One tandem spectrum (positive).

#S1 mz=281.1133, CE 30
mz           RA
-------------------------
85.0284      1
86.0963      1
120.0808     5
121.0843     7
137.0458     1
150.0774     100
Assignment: Composition C13H17N2O5+; not identified further. A better scan would help confirm this. Retention 1.9 min.

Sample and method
Organism: Lacticaseibacillus casei
MS platform: Thermo Orbitrap Exploris 120
Method: positive ion mode, reversed phase
Medium: MRS
Material: bacterial cells
Treatment: hydrogen peroxide oxidative stress
Genotype: wild type
Dose: 1.5 mM
Time: 2 hours
Title: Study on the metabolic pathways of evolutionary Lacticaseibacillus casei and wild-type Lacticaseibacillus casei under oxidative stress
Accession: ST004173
